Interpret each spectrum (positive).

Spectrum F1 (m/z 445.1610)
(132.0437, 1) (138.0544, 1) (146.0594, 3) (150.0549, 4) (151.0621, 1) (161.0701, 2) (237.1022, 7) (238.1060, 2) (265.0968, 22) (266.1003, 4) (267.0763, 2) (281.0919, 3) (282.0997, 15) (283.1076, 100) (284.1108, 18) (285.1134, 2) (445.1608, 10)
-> Losses from the precursor: C6H10O5 to 283.1076, C6H12O6 to 265.0968. C22H25N2O8+; most likely C22H24N2O8 as [M+H]+. No structure assigned. Class: Organooxygen compounds. Eluted at 250 s.

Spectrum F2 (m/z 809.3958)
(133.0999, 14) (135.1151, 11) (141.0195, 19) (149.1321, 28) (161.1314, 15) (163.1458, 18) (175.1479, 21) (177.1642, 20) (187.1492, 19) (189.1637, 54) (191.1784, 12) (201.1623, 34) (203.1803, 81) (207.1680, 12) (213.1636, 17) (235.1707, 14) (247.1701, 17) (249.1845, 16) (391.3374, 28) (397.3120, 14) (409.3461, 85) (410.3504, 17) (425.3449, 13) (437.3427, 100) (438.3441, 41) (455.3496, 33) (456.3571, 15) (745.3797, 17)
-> Losses from the precursor: CH2O2 + H2O to 745.3797. Best ion formula, uncertain: C41H61O16+. Eluted at 303 s.
Ranked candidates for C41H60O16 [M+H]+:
  CC1(C)CCC2(C(=O)O)CCC3(C)C(=CCC4C5(C)CCC(OC6OC(C(=O)O)C7OC(O)(C(=O)O)C(OCC(=O)O)OC7C6O)C(C)(CO)C5CCC43C)C2C1 (in silico) 0.13
  none of these 0.87

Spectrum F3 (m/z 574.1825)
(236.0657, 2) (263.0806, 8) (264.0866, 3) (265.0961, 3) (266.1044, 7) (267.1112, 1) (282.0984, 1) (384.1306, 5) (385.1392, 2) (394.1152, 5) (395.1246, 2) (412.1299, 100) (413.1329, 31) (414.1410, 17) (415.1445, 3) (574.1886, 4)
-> Losses from the precursor: C6H10O5 to 412.1299. Ranked ion formulas (unconfirmed): C30H28N3O9+, score 0.15. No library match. Eluted at 306 s.

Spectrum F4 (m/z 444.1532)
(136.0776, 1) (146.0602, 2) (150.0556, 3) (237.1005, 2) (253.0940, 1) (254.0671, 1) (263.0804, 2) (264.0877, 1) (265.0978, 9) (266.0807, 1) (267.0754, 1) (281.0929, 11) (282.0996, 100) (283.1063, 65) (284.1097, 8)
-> Losses from the precursor: C6H10O5 to 282.0996. Ranked ion formulas (unconfirmed): C18H27N3O8P+, score 0.50. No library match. Eluted at 242 s.

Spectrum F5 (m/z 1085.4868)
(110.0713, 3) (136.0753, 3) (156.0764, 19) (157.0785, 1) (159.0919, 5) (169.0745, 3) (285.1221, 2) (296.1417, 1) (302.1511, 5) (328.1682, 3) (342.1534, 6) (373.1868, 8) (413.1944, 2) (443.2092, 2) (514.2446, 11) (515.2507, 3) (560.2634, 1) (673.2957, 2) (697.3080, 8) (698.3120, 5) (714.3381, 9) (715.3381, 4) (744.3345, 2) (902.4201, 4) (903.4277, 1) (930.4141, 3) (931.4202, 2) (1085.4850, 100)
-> Low-mass fragments fit 159.0919 C10H11N2+, 156.0764 C6H10N3O2+, 136.0753 C8H10NO+, 110.0713 C5H8N3+. Commonly read as 159.0919 (tryptophan immonium), 136.0753 (tyrosine immonium), 110.0713 (histidine immonium), though other structures fit. No formula scored well. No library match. Eluted at 267 s.

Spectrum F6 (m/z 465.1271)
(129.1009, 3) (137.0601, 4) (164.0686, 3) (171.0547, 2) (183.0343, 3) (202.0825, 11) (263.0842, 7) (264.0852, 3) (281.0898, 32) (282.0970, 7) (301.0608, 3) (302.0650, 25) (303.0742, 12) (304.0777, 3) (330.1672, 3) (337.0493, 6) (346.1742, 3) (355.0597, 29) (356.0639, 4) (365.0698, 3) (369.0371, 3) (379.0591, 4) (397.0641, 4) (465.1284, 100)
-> Losses from the precursor: C5H8 to 397.0641, C6H10O5 to 303.0742. C22H22N2NaO8+; most likely C22H22N2O8 as [M+Na]+. No structure assigned. Another ion of the same compound would help confirm this. Eluted at 255 s.

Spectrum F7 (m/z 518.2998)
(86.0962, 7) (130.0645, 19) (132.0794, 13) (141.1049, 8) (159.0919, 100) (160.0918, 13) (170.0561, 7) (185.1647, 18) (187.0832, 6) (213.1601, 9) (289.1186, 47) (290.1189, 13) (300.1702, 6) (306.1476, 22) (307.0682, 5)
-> Low-mass fragments fit 159.0919 C10H11N2+, 130.0645 C9H8N+, 86.0962 C5H12N+. Commonly read as 159.0919 (tryptophan immonium), 130.0645 (indole methylene), though other structures fit. No formula scored well. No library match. Eluted at 233 s.

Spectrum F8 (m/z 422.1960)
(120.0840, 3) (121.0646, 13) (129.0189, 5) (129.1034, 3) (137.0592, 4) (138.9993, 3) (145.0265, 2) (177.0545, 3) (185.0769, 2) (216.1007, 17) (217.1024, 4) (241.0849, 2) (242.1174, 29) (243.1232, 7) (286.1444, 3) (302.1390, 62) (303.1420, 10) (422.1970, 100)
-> Best ion formula, uncertain: C25H28NO5+. Eluted at 242 s.

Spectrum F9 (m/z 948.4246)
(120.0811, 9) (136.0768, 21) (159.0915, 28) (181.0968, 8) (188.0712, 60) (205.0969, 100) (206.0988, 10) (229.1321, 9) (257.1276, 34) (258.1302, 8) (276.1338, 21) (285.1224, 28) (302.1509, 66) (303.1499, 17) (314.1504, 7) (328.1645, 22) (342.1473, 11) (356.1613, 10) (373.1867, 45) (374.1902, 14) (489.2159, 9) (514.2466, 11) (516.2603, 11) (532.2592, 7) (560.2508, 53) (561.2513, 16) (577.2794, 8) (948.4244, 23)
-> Best ion formula, uncertain: C49H58N9O11+. Eluted at 293 s.

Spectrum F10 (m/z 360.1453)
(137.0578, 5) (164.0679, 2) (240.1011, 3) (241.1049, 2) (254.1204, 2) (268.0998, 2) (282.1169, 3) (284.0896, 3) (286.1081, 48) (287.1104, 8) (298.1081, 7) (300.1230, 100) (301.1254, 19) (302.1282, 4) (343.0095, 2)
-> Losses from the precursor: C2H4O2 to 300.1230. Best ion formula, uncertain: C19H22NO6+. Eluted at 280 s.

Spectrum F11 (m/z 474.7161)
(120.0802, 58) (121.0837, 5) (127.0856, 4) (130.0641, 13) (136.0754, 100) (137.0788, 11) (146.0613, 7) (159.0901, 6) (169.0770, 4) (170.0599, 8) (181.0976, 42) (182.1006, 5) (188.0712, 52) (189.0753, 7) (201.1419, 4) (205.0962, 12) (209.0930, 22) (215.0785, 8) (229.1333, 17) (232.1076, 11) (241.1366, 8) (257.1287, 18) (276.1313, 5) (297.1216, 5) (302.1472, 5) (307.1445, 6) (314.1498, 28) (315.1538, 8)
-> Low-mass fragments fit 136.0754 C8H10NO+, 120.0802 C8H10N+. Commonly read as 136.0754 (tyrosine immonium), 120.0802 (phenylalanine immonium), though other structures fit. No formula scored well. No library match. Eluted at 291 s.

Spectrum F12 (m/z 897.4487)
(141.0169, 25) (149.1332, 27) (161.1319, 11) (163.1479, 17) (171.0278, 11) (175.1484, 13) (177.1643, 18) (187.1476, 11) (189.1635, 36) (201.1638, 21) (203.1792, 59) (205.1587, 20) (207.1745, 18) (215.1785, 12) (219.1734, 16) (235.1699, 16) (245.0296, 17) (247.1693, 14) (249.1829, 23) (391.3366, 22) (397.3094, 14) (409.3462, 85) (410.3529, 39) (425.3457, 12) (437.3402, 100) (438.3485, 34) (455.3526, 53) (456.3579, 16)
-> Best ion formula, uncertain: C45H69O18+. Class: Prenol lipids. Eluted at 307 s.

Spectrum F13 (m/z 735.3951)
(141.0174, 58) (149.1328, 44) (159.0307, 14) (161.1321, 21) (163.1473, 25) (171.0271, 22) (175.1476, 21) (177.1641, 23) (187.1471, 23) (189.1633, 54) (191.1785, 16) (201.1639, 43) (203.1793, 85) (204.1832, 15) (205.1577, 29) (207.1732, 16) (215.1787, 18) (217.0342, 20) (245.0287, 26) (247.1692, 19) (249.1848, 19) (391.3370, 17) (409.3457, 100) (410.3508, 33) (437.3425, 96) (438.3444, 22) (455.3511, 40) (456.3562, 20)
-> C39H59O13+; most likely C39H58O13 as [M+H]+. No structure assigned. Class: Prenol lipids. Eluted at 306 s.

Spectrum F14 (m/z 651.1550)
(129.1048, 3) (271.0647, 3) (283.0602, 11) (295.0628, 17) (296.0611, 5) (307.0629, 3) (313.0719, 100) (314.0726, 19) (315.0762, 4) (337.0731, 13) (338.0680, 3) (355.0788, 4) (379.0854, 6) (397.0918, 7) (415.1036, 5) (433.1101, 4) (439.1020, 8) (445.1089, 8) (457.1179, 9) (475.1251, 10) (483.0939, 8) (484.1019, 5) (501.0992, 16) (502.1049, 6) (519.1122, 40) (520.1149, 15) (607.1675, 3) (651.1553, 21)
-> Losses from the precursor: C5H8O4 to 519.1122. Composition C29H31O17+; not identified further. Eluted at 237 s.

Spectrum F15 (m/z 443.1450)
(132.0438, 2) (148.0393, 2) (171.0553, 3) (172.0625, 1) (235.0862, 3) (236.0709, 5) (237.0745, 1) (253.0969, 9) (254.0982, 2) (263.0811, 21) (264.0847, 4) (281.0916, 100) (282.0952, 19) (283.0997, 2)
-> Losses from the precursor: C6H10O5 to 281.0916, C6H12O6 to 263.0811. C22H23N2O8+; most likely C22H22N2O8 as [M+H]+. No structure assigned. Eluted at 255 s.

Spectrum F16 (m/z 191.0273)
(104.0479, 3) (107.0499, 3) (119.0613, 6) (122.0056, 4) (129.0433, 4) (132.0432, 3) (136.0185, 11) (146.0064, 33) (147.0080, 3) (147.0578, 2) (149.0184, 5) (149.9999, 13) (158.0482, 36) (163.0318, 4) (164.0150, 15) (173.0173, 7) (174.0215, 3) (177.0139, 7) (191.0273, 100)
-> Losses from the precursor: H2O to 173.0173, HCN to 164.0150, CO to 163.0318, CH3NO to 146.0064. No formula scored well. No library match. Eluted at 240 s.

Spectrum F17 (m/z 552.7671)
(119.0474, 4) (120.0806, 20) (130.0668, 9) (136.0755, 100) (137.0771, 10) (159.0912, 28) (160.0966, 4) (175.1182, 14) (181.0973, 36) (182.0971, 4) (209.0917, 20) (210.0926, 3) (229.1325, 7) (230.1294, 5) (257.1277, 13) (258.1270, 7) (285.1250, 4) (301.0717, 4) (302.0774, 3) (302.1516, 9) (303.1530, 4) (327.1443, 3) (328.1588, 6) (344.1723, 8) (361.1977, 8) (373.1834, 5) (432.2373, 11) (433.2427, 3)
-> Low-mass fragments fit 159.0912 C10H11N2+, 136.0755 C8H10NO+, 120.0806 C8H10N+. Commonly read as 159.0912 (tryptophan immonium), 136.0755 (tyrosine immonium), 120.0806 (phenylalanine immonium), though other structures fit. No formula scored well. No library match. Eluted at 268 s.

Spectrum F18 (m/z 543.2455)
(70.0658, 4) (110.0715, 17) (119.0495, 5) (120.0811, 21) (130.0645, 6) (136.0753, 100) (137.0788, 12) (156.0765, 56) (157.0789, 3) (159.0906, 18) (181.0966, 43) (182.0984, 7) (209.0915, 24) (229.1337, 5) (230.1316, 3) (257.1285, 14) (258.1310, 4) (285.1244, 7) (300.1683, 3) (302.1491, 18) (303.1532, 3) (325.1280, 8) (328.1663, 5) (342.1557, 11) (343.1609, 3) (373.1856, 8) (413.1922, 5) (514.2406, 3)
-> Low-mass fragments fit 156.0765 C6H10N3O2+, 136.0753 C8H10NO+, 130.0645 C9H8N+, 120.0811 C8H10N+. Commonly read as 136.0753 (tyrosine immonium), 120.0811 (phenylalanine immonium), though other structures fit. No formula scored well. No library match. Eluted at 267 s.

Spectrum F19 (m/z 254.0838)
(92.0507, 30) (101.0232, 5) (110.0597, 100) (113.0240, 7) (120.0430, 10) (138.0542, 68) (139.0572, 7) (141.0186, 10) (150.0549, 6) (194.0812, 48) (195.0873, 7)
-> Low-mass fragments fit 110.0597 C6H8NO+, 101.0232 C4H5O3+. Ranked ion formulas (unconfirmed): C12H16NO3S+, score 0.13. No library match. Eluted at 234 s.

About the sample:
Source given for the study: food metagenome
Mass spectrometer: maXis
Extract: ethanol
Method: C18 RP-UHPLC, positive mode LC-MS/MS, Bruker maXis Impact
Material: Beets_cooked_NS_as_to_form_NS_as_to_fat_added_in_cooking
Food description: beet
Title: GFOP - Food - Plate22 grain complex
Keywords: Global FoodOmics, GFOP, grain, complex, metabolome, microbiome
Accession: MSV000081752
